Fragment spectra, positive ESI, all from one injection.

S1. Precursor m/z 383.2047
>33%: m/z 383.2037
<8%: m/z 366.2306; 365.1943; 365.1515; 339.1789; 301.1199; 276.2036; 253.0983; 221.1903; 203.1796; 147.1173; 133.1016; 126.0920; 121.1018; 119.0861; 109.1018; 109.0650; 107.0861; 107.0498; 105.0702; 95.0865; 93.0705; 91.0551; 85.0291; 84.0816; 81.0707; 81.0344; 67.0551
Best ion formula, uncertain: C16H27N6O5+. The call may need more than this one scan. RT = 751 s.
Annotated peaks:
  67.0551: C5H7+
  81.0344: C5H5O+
  81.0707: C6H9+
  84.0816: C5H10N+
  85.0291: C4H5O2+
  91.0551: C7H7+
  93.0705: C7H9+
  95.0865: C7H11+
  105.0702: C8H9+
  107.0498: C7H7O+
  107.0861: C8H11+
  109.0650: C7H9O+
  109.1018: C8H13+
  119.0861: C9H11+
  121.1018: C9H13+
  126.0920: C7H12NO+
  133.1016: C10H13+
  147.1173: C11H15+
  339.1789: C14H23N6O4+ (C2H4O lost)
  365.1943: C16H25N6O4+ (H2O lost)
  383.2037: C16H27N6O5+ (precursor)

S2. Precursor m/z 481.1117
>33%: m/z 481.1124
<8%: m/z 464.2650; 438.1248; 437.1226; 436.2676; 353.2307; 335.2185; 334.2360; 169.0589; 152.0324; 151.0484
The ion is C20H26KO11+. This ion alone may not settle the call. RT = 751 s

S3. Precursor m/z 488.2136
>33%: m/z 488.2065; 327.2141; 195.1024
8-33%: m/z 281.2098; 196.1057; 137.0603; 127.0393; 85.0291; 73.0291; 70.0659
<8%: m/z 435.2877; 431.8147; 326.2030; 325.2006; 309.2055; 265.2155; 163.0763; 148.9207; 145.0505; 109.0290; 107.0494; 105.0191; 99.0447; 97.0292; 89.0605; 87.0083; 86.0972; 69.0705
Low-mass fragments fit 145.0505 C6H9O4+, 137.0603 C8H9O2+, 127.0393 C6H7O3+, 109.0290 C6H5O2+, 107.0494 C7H7O+, 105.0191 C3H5O4+, 99.0447 C5H7O2+, 97.0292 C5H5O2+, 89.0605 C4H9O2+, 87.0083 C3H3O3+, 86.0972 C5H12N+, 85.0291 C4H5O2+, 73.0291 C3H5O2+, 70.0659 C4H8N+, 69.0705 C5H9+. RT = 751 s

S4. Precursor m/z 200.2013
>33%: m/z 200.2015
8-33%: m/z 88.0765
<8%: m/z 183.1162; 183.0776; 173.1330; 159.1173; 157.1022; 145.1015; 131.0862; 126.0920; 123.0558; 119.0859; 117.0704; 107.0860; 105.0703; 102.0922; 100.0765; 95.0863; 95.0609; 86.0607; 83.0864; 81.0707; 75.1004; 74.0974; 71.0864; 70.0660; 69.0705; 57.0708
C12H26NO+; most likely C12H25NO as [M+H]+. No structure assigned. RT = 752 s.
Possible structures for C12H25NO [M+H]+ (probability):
  4-octylmorpholine, CCCCCCCCN1CCOCC1: 20%
  Dodecanamide, CCCCCCCCCCCC(N)=O: 5%
  none of these: 75%
Annotated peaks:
  57.0708: C4H9+
  69.0705: C5H9+
  70.0660: C4H8N+
  71.0864: C5H11+
  74.0974: C4H12N+
  81.0707: C6H9+
  83.0864: C6H11+
  86.0607: C4H8NO+
  88.0765: C4H10NO+
  95.0863: C7H11+
  100.0765: C5H10NO+
  102.0922: C5H12NO+ (C7H14 lost)
  107.0860: C8H11+ (C4H15NO lost)
  200.2015: C12H26NO+ (precursor)

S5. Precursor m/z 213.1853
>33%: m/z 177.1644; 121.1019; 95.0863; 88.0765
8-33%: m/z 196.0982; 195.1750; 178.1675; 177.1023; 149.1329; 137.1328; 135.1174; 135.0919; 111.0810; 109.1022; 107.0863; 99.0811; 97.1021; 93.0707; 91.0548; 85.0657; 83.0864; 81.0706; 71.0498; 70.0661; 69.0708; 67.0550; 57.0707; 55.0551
Mass differences fit H2O to 195.1750, 2 H2O to 177.1644. Low-mass fragments fit 137.1328 C10H17+, 111.0810 C7H11O+, 99.0811 C6H11O+, 97.1021 C7H13+, 95.0863 C7H11+, 85.0657 C5H9O+, 83.0864 C6H11+, 81.0706 C6H9+, 71.0498 C4H7O+, 67.0550 C5H7+. RT = 752 s

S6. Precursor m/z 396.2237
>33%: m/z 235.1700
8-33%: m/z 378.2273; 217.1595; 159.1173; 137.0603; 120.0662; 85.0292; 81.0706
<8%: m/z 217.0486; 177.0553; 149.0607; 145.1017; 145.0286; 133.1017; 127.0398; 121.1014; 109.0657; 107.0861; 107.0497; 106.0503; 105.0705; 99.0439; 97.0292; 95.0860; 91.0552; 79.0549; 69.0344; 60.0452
Best ion formula, uncertain: C17H34NO9+. The call may need more than this one scan. RT = 753 s.
Annotated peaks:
  69.0344: C4H5O+
  79.0549: C6H7+
  81.0706: C6H9+
  85.0292: C4H5O2+
  91.0552: C7H7+
  95.0860: C7H11+
  97.0292: C5H5O2+
  99.0439: C5H7O2+
  105.0705: C8H9+
  107.0497: C7H7O+
  107.0861: C8H11+
  109.0657: C7H9O+
  121.1014: C9H13+
  127.0398: C6H7O3+
  133.1017: C10H13+
  137.0603: C8H9O2+
  145.0286: C9H5O2+
  145.1017: C11H13+
  149.0607: C9H9O2+
  159.1173: C12H15+
  177.0553: C10H9O3+
  217.1595: C15H21O+
  235.1700: C15H23O2+

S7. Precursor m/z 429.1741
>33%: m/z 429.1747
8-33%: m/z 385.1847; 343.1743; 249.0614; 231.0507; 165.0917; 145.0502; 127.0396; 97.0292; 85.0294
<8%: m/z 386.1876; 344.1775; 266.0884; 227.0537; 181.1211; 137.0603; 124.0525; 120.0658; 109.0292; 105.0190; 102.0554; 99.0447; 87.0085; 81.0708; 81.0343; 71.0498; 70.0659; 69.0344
Mass differences fit CO2 to 385.1847, C3H2O3 to 343.1743. Low-mass fragments fit 145.0502 C6H9O4+, 137.0603 C8H9O2+, 127.0396 C6H7O3+, 120.0658 C4H10NO3+, 109.0292 C6H5O2+, 105.0190 C3H5O4+, 102.0554 C4H8NO2+, 99.0447 C5H7O2+, 97.0292 C5H5O2+, 87.0085 C3H3O3+, 81.0708 C6H9+, 81.0343 C5H5O+, 71.0498 C4H7O+, 70.0659 C4H8N+. RT = 753 s

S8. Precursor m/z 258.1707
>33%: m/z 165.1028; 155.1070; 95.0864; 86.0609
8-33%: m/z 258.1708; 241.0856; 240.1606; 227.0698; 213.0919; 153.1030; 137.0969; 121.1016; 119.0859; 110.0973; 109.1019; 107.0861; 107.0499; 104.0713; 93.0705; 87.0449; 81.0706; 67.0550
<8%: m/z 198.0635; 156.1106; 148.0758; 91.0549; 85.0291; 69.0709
The ion is C13H24NO4+. RT = 753 s.
Annotated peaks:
  67.0550: C5H7+
  69.0709: C5H9+
  81.0706: C6H9+
  85.0291: C4H5O2+
  86.0609: C4H8NO+
  87.0449: C4H7O2+
  91.0549: C7H7+
  93.0705: C7H9+
  95.0864: C7H11+
  104.0713: C4H10NO2+
  107.0499: C7H7O+
  107.0861: C8H11+
  109.1019: C8H13+
  110.0973: C7H12N+
  119.0859: C9H11+
  121.1016: C9H13+
  137.0969: C9H13O+
  155.1070: C9H15O2+
  240.1606: C13H22NO3+ (H2O lost)
  258.1708: C13H24NO4+ (precursor)

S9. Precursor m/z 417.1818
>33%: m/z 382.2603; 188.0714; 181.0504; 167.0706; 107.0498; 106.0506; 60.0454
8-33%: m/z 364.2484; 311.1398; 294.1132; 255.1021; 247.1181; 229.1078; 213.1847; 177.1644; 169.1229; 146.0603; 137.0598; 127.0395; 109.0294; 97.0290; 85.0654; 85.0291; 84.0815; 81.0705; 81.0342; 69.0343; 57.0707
C25H25N2O4+; most likely C25H24N2O4 as [M+H]+. No structure assigned. This scan alone may not settle the call. RT = 754 s.
Annotated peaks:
  57.0707: C4H9+
  60.0454: C2H6NO+
  69.0343: C4H5O+
  81.0342: C5H5O+
  81.0705: C6H9+
  84.0815: C5H10N+
  85.0291: C4H5O2+
  85.0654: C5H9O+
  97.0290: C5H5O2+
  106.0506: C3H8NO3+
  107.0498: C7H7O+
  109.0294: C6H5O2+
  127.0395: C6H7O3+
  137.0598: C8H9O2+
  146.0603: C9H8NO+
  167.0706: C9H11O3+
  169.1229: C10H17O2+
  181.0504: C9H9O4+
  188.0714: C11H10NO2+
  255.1021: C16H15O3+
  294.1132: C18H16NO3+
  311.1398: C18H19N2O3+

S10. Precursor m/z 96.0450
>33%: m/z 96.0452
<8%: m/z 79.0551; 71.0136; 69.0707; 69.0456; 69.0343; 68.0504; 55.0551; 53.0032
Best ion formula, uncertain: C5H6NO+. RT = 754 s.
Annotated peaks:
  53.0032: C3HO+ (C2H5N lost)
  68.0504: C4H6N+ (CO lost)
  69.0343: C4H5O+ (HCN lost)
  96.0452: C5H6NO+ (precursor)

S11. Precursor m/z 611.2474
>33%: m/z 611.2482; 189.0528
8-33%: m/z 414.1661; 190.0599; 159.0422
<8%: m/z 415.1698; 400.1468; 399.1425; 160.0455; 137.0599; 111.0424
[M+Na]+ of C31H40O11; a weak lead is COc1cc(CC(CO)C(CO)Cc2cc(OC)c(O)c(OC)c2)ccc1OC(CO)C(O)c1ccc(O)c(CO)c1 or something close to it. RT = 754 s.
Annotated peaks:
  111.0424: C4H8NaO2+
  159.0422: C8H8NaO2+
  189.0528: C9H10NaO3+
  399.1425: C20H24NaO7+
  414.1661: C21H27NaO7+•
  611.2482: C31H40NaO11+ (precursor)

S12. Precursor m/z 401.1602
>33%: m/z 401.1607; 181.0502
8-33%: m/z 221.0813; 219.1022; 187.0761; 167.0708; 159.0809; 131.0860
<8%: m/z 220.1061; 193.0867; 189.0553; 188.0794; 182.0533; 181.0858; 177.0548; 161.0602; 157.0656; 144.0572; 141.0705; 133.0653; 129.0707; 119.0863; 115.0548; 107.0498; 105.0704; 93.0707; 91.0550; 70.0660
C22H25O7+; most likely C22H24O7 as [M+H]+. No structure assigned. RT = 754 s.
Annotated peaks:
  91.0550: C7H7+
  93.0707: C7H9+
  105.0704: C8H9+
  107.0498: C7H7O+
  115.0548: C9H7+
  119.0863: C9H11+
  129.0707: C10H9+
  131.0860: C10H11+
  133.0653: C9H9O+
  141.0705: C11H9+
  144.0572: C10H8O+•
  157.0656: C11H9O+
  159.0809: C11H11O+
  161.0602: C10H9O2+
  167.0708: C9H11O3+
  177.0548: C10H9O3+
  181.0502: C9H9O4+
  187.0761: C12H11O2+
  189.0553: C11H9O3+
  193.0867: C11H13O3+
  219.1022: C13H15O3+
  221.0813: C12H13O4+
  401.1607: C22H25O7+ (precursor)

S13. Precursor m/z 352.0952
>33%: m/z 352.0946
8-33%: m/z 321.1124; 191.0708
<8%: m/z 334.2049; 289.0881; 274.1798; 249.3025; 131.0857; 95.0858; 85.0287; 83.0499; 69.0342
Likely feruloyltyramine, COc1cc(C=CC(=O)NCCc2ccc(O)cc2)ccc1O (C18H19NO4, [M+K]+). This ion alone may not settle the call. RT = 754 s.
Annotated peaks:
  69.0342: C4H5O+
  83.0499: C5H7O+
  85.0287: C4H5O2+
  95.0858: C7H11+
  131.0857: C10H11+
  191.0708: C11H11O3+
  289.0881: C17H16KNO+•
  352.0946: C18H19KNO4+ (precursor)

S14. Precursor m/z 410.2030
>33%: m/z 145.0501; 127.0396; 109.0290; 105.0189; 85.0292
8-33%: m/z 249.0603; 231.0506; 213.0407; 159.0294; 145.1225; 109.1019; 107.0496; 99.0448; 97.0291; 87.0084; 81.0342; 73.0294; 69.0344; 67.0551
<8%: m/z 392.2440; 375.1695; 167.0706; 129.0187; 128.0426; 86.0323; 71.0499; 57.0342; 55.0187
C17H32NO10+; most likely C17H28O10 as [M+NH4]+. No structure assigned. RT = 755 s.
Possible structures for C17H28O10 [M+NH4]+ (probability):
  CCCCCCCC(=O)OC1OC(COC(=O)CC(=O)O)C(O)C(O)C1O (in silico): 19%
  none of these: 81%
Annotated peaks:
  55.0187: C3H3O+
  57.0342: C3H5O+
  67.0551: C5H7+
  69.0344: C4H5O+
  71.0499: C4H7O+
  73.0294: C3H5O2+
  81.0342: C5H5O+
  85.0292: C4H5O2+
  87.0084: C3H3O3+
  97.0291: C5H5O2+
  99.0448: C5H7O2+
  105.0189: C3H5O4+
  107.0496: C7H7O+
  109.0290: C6H5O2+
  109.1019: C8H13+
  127.0396: C6H7O3+
  129.0187: C5H5O4+
  145.0501: C6H9O4+
  145.1225: C8H17O2+
  159.0294: C6H7O5+
  167.0706: C9H11O3+
  213.0407: C9H9O6+

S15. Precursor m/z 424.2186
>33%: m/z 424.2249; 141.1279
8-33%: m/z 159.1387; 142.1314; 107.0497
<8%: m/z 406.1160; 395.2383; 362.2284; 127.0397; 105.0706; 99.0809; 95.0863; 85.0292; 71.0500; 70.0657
Ranked ion formulas (unconfirmed): C18H34NO10+ (score 0.75, explains 65%). Under C18H34NO10+: assigned ions: 159.1387 C9H19O2+, 141.1279 C9H17O+, 107.0497 C7H7O+, 105.0706 C8H9+, 99.0809 C6H11O+, 85.0292 C4H5O2+, 71.0500 C4H7O+. RT = 755 s

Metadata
Species: Cyrtopodium glutiniferum
MS platform: Q Exactive Plus
Preparation in this study: Orchid extracts analysed on a Q Exactive Plus mass spectrometer.
Data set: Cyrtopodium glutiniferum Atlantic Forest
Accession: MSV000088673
